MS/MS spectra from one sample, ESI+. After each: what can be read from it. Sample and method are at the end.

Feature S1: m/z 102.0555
56.050   206 [C3H6N+ (loss of CH2O2)]
56.966   34
57.034   167 [C3H5O+ (loss of CH3NO)]
57.070   26
60.045   118 [C2H6NO+ (loss of C2H2O)]
61.029   120 [C2H5O2+ (loss of C2H3N)]
61.040   248
61.048   33
74.061   177 [C3H8NO+ (loss of CO)]
74.097   48
84.045   94 [C4H6NO+ (loss of H2O)]
85.029   999 [C4H5O2+ (loss of NH3)]
86.032   22
102.056   179 [precursor]
-> C4H8NO2+; most likely C4H7NO2 as [M+H]+. No structure assigned. (p = 0.73). It comes off at 6.8 min.
Structure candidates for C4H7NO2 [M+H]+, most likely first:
  Acetoacetamide, CC(=O)CC(N)=O: 0.26
  other: 0.74

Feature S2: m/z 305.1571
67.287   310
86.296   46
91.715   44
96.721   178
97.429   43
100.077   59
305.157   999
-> The ion is C12H26NaO7+. Another ion of the same compound would help confirm this. It comes off at 4.7 min.

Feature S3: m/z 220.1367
55.019   105 [C3H3O+ (loss of C7H19NOS)]
55.055   963 [C4H7+ (loss of C6H15NO2S)]
61.011   686 [C2H5S+ (loss of C8H17NO2)]
67.055   97 [C5H7+ (loss of C5H15NO2S)]
69.034   101 [C4H5O+ (loss of C6H17NOS)]
69.071   101 [C5H9+ (loss of C5H13NO2S)]
79.055   81 [C6H7+ (loss of C4H15NO2S)]
81.071   99 [C6H9+ (loss of C4H13NO2S)]
83.086   412 [C6H11+ (loss of C4H11NO2S)]
97.102   838 [C7H13+ (loss of C3H9NO2S)]
107.086   101 [C8H11+ (loss of C2H11NO2S)]
125.096   914 [C8H13O+ (loss of C2H9NOS)]
143.107   224 [C8H15O2+ (loss of C2H7NS)]
203.110   999
-> The ion is C10H22NO2S+. Class: Lactones. (p = 0.96). It comes off at 5.3 min.

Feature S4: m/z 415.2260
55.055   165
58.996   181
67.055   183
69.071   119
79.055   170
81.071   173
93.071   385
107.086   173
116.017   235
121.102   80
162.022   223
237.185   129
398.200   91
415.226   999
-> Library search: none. Tentative formulas, best first: C20H35N2O5S+, score 0.81. Under C20H35N2O5S+: fragments: 121.102 C9H13+, 116.017 C4H6NOS+, 107.086 C8H11+, 93.071 C7H9+, 81.071 C6H9+, 79.055 C6H7+, 69.071 C5H9+, 67.055 C5H7+, 58.996 C2H3S+, 55.055 C4H7+. It comes off at 6.6 min.

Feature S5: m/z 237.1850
53.039   115 [C4H5+ (loss of C11H20O2)]
55.019   46 [C3H3O+ (loss of C12H22O)]
55.055   154 [C4H7+ (loss of C11H18O2)]
65.039   62 [C5H5+ (loss of C10H20O2)]
67.055   154 [C5H7+ (loss of C10H18O2)]
79.055   278 [C6H7+ (loss of C9H18O2)]
81.070   81 [C6H9+ (loss of C9H16O2)]
91.054   88 [C7H7+ (loss of C8H18O2)]
93.071   203 [C7H9+ (loss of C8H16O2)]
121.102   43 [C9H13+ (loss of C6H12O2)]
172.977   69
177.164   264 [C13H21+ (loss of C2H4O2)]
237.185   999 [precursor]
-> C15H25O2+; most likely C15H24O2 as [M+H]+. No structure assigned. (p = 0.78). It comes off at 6.8 min.

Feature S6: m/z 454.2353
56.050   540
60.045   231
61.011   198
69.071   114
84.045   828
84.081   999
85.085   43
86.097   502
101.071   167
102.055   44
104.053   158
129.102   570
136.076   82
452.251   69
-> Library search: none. No confident formula. Low-mass fragments fit 101.071 C4H9N2O+, 86.097 C5H12N+, 84.081 C5H10N+, 84.045 C4H6NO+, 69.071 C5H9+, 60.045 C2H6NO+, 56.050 C3H6N+. Possible markers: 86.097 (leucine or isoleucine immonium), 84.081 (lysine or pipecolate immonium), 84.045 (glutamate or glutamine fragment). It comes off at 4.4 min.

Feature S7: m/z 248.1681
55.055   153 [C4H7+ (loss of C8H19NO2S)]
57.071   112 [C4H9+ (loss of C8H17NO2S)]
61.012   644 [C2H5S+ (loss of C10H21NO2)]
69.071   779 [C5H9+ (loss of C7H17NO2S)]
81.071   175 [C6H9+ (loss of C6H17NO2S)]
83.086   118 [C6H11+ (loss of C6H15NO2S)]
93.071   181 [C7H9+ (loss of C5H17NO2S)]
95.086   192 [C7H11+ (loss of C5H15NO2S)]
97.065   207 [C6H9O+ (loss of C6H17NOS)]
107.086   170 [C8H11+ (loss of C4H15NO2S)]
135.117   510 [C10H15+ (loss of C2H11NO2S)]
153.127   605 [C10H17O+ (loss of C2H9NOS)]
171.138   185 [C10H19O2+ (loss of C2H7NS)]
231.141   999
-> The ion is C12H26NO2S+. (p = 0.98). It comes off at 5.7 min.

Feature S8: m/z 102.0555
56.050   213 [C3H6N+ (loss of CH2O2)]
56.966   73
57.034   173 [C3H5O+ (loss of CH3NO)]
57.071   36
58.066   85 [C3H8N+ (loss of CO2)]
60.045   172 [C2H6NO+ (loss of C2H2O)]
61.029   102 [C2H5O2+ (loss of C2H3N)]
61.041   222
74.061   209 [C3H8NO+ (loss of CO)]
74.097   26
84.045   96 [C4H6NO+ (loss of H2O)]
84.081   30
85.029   999 [C4H5O2+ (loss of NH3)]
102.056   250 [precursor]
-> C4H8NO2+; most likely C4H7NO2 as [M+H]+. No structure assigned. (p = 0.73). It comes off at 8.0 min.
Structure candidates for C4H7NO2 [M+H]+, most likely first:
  Acetoacetamide, CC(=O)CC(N)=O: 0.27
  other: 0.73

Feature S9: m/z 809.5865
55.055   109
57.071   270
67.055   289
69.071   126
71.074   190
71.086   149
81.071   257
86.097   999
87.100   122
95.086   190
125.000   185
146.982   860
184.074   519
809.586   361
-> Ion formula probably C44H84NNaO8P+. The selected precursor is its M+1 isotope peak. (p = 0.50). It comes off at 15.5 min.

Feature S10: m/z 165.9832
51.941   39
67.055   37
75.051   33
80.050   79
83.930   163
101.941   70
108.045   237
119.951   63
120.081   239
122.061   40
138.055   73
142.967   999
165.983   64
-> Reads as inorganic or metal-containing ion. (p = 0.80). It comes off at 0.1 min.

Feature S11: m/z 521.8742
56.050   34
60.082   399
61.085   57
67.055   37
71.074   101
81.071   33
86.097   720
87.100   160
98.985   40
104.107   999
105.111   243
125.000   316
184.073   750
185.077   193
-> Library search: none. No confident formula. Low-mass fragments fit 104.107 C5H14NO+, 86.097 C5H12N+, 60.082 C3H10N+. Possible markers: 104.107 (choline). It comes off at 10.1 min.

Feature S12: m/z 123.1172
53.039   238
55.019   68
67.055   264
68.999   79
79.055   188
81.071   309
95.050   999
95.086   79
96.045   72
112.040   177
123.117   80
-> The ion is C9H15+. It comes off at 0.0 min.

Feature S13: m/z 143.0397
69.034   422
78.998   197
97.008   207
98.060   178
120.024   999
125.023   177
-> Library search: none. No confident formula. Low-mass fragments fit 98.060 C5H8NO+, 69.034 C4H5O+. It comes off at 9.0 min.

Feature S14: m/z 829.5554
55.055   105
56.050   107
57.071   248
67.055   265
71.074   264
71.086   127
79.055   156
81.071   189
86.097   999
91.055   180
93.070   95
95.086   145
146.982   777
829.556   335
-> Probably PC 38:6, C46H80NO8P, as [M+Na]+. The selected precursor is its M+1 isotope peak. (p = 0.75). It comes off at 14.6 min.

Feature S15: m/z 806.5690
60.082   181 [C3H10N+]
67.055   23
71.074   77
86.097   636 [C5H12N+]
98.985   34
104.107   50 [C5H14NO+]
125.000   282 [C2H6O4P+]
146.982   35
184.073   999 [C5H15NO4P+]
806.565   124 [precursor]
-> Probably PC 38:6, C46H80NO8P, as [M+H]+. (p = 0.81). It comes off at 12.9 min.

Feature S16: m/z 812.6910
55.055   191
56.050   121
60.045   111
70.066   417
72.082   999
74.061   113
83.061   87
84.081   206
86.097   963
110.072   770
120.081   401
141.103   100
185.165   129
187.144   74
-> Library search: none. No confident formula. Low-mass fragments fit 120.081 C8H10N+, 110.072 C5H8N3+, 86.097 C5H12N+, 84.081 C5H10N+, 83.061 C4H7N2+, 74.061 C3H8NO+, 72.082 C4H10N+, 70.066 C4H8N+, 60.045 C2H6NO+, 55.055 C4H7+. Possible markers: 120.081 (phenylalanine immonium), 110.072 (histidine immonium), 86.097 (leucine or isoleucine immonium). It comes off at 5.3 min.

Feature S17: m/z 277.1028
56.050   52 [C3H6N+]
57.071   46 [C4H9+]
57.967   23
69.098   25
84.045   999 [C4H6NO+ (loss of C6H11NO6)]
102.056   264 [C4H8NO2+ (loss of C6H9NO5)]
126.090   28
130.050   348 [C5H8NO3+ (loss of C5H9NO4)]
148.060   537 [C5H10NO4+ (loss of C5H7NO3)]
168.066   57 [C8H10NO3+ (loss of C2H7NO4)]
214.072   52 [C9H12NO5+ (loss of CH5NO2)]
235.170   46
274.115   28
277.103   187 [precursor]
-> [M+H]+ of C10H16N2O7, probably .gamma.-Glutamyl-L-glutamic Acid, NC(CCC(=O)NC(CCC(=O)O)C(=O)O)C(=O)O. Class: Carboxylic acids and derivatives. (p = 0.82). It comes off at 1.1 min.
Structure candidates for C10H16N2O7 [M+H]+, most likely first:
  .gamma.-Glutamyl-L-glutamic Acid, NC(CCC(=O)NC(CCC(=O)O)C(=O)O)C(=O)O: 0.82
  Glu-glu, NC(CCC(=O)O)C(=O)NC(CCC(=O)O)C(=O)O: 0.05
  other: 0.13

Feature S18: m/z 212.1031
83.061   48 [C4H7N2+ (loss of C5H7NO3)]
109.076   152 [C6H9N2+ (loss of C3H5NO3)]
124.087   999 [C6H10N3+ (loss of C3H4O3)]
166.098   260 [C8H12N3O+ (loss of CH2O2)]
170.093   330 [C7H12N3O2+ (loss of C2H2O)]
194.092   71 [C9H12N3O2+ (loss of H2O)]
212.103   310 [precursor]
-> Tentatively N-Acetyl-1-methyl-histidine, CC(=O)NC(Cc1cn(C)cn1)C(=O)O (C9H13N3O3, [M+H]+). Class: Carboxylic acids and derivatives. (p = 0.52). It comes off at 1.0 min.
Structure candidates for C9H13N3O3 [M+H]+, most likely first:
  N-Acetyl-1-methyl-histidine, CC(=O)NC(Cc1cn(C)cn1)C(=O)O: 0.52
  N-Acetyl-3-methylhistidine, CC(=O)NC(Cc1cncn1C)C(=O)O: 0.05
  other: 0.43

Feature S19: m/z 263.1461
56.050   284 [C3H6N+]
58.066   355 [C3H8N+]
74.061   41 [C3H8NO+ (loss of C5H11N5O3)]
84.081   68 [C5H10N+ (loss of C3H9N5O4)]
86.061   52 [C4H8NO+ (loss of C4H11N5O3)]
88.040   28
90.056   70 [C3H8NO2+ (loss of C5H11N5O2)]
102.055   46 [C4H8NO2+ (loss of C4H11N5O2)]
114.055   29
130.050   129 [C5H8NO3+ (loss of C3H11N5O)]
130.087   999
132.066   120 [C5H10NO3+ (loss of C3H9N5O)]
132.077   236 [C4H10N3O2+ (loss of C4H9N3O2)]
160.061   169
-> [2M+H]+ of C4H9N3O2, probably Creatine, CN(CC(=O)O)C(=N)N. Class: Carboxylic acids and derivatives. Another ion of the same compound would help confirm this. (p = 0.73). It comes off at 0.9 min.

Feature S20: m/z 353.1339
141.129   41 [C9H17O+]
153.903   37
160.076   999 [C10H10NO+ (loss of C6H11NO6)]
177.103   103 [C10H13N2O+ (loss of C6H8O6)]
221.241   43
336.109   146 [C16H18NO7+ (loss of NH3)]
353.135   370 [precursor]
-> [M+H]+ of C16H20N2O7; a weak lead is Serotonin glucuronide, NCCc1c[nH]c2ccc(OC3OC(C(=O)O)C(O)C(O)C3O)cc12 or something close to it. (p = 0.65). It comes off at 1.5 min.
Structure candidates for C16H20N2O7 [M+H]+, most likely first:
  Serotonin glucuronide, NCCc1c[nH]c2ccc(OC3OC(C(=O)O)C(O)C(O)C3O)cc12: 0.19
  other: 0.81

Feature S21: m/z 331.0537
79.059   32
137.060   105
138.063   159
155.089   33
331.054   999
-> The ion is C10H16KN2O8+. Another ion of the same compound would help confirm this. It comes off at 1.2 min.

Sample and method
Organism or sample type: Mus musculus domesticus
Acquired on: Q Exactive
Material: serum
Dataset: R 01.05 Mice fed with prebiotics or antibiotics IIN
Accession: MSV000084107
